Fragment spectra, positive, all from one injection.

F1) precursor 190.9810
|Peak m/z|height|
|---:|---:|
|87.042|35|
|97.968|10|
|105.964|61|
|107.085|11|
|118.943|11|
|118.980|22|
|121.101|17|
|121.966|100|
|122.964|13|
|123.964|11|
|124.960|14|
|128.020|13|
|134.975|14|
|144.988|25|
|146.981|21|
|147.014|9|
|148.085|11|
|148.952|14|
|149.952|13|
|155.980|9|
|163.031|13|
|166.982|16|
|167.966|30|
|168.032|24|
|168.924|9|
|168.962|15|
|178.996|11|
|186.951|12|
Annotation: No annotation. Retention 2.1 min.

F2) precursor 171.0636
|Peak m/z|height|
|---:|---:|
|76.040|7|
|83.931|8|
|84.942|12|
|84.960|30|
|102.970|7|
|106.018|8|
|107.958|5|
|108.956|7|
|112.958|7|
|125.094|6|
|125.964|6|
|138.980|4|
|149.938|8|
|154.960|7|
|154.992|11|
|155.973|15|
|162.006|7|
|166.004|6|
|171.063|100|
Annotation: Best ion formula, uncertain: C6H12NaO4+. Another ion of the same compound would help confirm this. Retention 2.1 min.

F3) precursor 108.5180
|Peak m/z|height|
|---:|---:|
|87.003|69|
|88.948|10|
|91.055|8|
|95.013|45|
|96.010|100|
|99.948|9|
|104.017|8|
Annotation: Unknown. Retention 2.2 min.

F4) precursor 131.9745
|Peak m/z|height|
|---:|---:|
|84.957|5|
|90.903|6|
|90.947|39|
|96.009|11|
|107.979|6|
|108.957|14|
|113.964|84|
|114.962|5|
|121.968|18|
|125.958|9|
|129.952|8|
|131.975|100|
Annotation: Likely inorganic or metal-containing ion. Retention 2.3 min.

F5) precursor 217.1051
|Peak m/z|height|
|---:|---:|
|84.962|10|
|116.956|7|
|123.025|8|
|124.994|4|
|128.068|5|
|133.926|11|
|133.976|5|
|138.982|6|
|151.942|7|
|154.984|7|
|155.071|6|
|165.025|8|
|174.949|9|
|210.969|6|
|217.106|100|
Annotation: Best ion formula, uncertain: C9H14N4NaO+. This scan alone may not settle the call. Retention 2.3 min.

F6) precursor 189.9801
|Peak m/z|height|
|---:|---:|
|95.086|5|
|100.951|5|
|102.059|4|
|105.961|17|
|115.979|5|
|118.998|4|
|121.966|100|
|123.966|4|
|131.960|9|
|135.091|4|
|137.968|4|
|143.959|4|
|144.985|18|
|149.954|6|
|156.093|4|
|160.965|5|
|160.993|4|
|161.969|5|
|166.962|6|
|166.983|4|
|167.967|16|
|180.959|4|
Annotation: Likely inorganic or metal-containing ion. Retention 2.4 min.

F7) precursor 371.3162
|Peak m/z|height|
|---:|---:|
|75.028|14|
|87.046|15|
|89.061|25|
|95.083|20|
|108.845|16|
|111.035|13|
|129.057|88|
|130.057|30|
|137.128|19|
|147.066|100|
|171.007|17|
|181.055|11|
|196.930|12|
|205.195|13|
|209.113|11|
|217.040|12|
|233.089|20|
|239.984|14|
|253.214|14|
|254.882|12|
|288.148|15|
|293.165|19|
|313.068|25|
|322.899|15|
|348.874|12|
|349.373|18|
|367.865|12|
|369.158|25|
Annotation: Best ion formula, uncertain: C22H43O4+. Some main peaks are unassigned, so the spectrum may be mixed. Retention 2.6 min.

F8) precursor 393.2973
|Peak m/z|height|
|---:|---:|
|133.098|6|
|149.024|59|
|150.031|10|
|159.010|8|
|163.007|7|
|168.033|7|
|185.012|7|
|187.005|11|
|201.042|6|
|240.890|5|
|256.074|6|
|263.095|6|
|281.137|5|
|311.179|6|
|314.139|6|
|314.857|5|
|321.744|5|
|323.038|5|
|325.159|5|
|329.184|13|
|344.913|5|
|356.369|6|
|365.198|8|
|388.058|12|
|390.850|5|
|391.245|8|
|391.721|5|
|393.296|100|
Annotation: Best ion formula, uncertain: C22H42NaO4+. Another ion of the same compound would help confirm this. Retention 2.6 min.

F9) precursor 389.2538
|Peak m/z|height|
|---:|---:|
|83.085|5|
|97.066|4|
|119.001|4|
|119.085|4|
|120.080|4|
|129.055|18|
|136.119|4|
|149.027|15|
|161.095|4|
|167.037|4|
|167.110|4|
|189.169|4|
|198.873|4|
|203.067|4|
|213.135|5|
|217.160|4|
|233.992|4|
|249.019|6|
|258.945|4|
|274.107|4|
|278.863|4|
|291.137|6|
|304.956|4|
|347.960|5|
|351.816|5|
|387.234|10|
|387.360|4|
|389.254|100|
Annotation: Unknown. Retention 2.7 min.

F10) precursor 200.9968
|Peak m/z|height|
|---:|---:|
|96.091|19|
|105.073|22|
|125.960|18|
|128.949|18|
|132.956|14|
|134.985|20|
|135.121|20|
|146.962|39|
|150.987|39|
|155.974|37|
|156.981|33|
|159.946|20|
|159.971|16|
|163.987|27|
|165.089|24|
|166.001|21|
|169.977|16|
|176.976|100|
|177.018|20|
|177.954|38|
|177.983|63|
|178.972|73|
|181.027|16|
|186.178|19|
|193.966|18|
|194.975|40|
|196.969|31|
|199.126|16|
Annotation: Best ion formula, uncertain: C6H5N2O4S+. Another ion of the same compound would help confirm this. Some main peaks are unassigned, so the spectrum may be mixed. Retention 2.7 min.

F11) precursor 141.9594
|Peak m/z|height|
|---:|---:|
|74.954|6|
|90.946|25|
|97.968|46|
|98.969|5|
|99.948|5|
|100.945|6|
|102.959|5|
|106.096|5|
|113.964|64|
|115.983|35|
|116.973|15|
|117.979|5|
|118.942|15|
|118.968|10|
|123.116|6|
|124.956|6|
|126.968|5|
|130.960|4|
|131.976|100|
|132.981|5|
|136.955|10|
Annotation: Likely inorganic or metal-containing ion. Retention 2.7 min.

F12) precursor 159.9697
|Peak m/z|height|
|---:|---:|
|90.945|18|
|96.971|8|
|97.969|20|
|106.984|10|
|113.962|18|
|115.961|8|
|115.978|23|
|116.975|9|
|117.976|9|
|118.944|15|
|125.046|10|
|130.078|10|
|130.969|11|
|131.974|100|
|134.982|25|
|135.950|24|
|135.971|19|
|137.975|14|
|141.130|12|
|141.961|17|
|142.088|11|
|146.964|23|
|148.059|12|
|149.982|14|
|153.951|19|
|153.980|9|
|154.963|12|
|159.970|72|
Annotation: Best ion formula, uncertain: C4H2NO4S+. This scan alone may not settle the call. Retention 2.7 min.

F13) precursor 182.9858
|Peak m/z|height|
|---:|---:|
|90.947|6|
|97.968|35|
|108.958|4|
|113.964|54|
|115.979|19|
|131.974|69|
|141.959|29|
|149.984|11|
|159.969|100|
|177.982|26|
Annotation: Likely inorganic or metal-containing ion. Retention 2.8 min.

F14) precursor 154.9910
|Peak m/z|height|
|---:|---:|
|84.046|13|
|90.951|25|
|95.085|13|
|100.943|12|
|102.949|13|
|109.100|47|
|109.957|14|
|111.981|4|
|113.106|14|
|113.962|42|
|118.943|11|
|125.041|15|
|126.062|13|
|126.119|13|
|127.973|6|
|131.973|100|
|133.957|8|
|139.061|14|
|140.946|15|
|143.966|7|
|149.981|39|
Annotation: Likely inorganic or metal-containing ion. This scan alone may not settle the call. Retention 2.8 min.

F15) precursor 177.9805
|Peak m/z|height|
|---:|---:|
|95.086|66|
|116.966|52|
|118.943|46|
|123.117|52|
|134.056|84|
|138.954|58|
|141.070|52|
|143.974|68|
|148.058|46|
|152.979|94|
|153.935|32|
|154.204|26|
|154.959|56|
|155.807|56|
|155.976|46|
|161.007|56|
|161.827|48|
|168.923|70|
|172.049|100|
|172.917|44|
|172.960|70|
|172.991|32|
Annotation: Best ion formula, uncertain: C4H4NO5S+. Another ion of the same compound would help confirm this. Some main peaks are unassigned, so the spectrum may be mixed. Retention 2.8 min.

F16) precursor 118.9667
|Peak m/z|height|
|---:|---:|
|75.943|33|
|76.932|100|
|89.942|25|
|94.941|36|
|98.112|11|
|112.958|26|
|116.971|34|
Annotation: Likely inorganic or metal-containing ion. Retention 2.9 min.

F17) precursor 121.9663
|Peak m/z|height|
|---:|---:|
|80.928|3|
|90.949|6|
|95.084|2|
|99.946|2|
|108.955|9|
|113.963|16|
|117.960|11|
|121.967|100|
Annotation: Likely inorganic or metal-containing ion. Retention 2.9 min.

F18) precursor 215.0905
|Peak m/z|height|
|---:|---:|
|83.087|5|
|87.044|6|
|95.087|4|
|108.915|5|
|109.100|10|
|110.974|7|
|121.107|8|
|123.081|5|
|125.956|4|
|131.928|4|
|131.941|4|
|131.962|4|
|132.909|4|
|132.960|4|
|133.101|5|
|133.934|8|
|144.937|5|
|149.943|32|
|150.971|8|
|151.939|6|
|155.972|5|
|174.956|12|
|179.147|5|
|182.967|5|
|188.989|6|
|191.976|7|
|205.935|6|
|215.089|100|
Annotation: Unknown. Retention 3.0 min.

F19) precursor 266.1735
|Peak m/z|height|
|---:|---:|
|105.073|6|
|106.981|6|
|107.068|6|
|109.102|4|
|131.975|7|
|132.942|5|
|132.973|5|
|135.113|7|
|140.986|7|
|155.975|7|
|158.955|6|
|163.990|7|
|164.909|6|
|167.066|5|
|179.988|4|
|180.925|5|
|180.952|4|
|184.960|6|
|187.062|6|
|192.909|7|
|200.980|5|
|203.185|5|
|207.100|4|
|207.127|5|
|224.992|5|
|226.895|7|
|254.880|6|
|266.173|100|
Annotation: Best ion formula, uncertain: C13H25NNaO3+. Another ion of the same compound would help confirm this. Retention 3.0 min.

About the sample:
Instrument: maXis
Study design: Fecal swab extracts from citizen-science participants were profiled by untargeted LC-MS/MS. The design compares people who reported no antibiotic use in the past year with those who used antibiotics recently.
Run type: blank
Method: RP C18 LC-MS/MS positive, maXis qTOF
Project: AMG 500 antibiotics 09222016
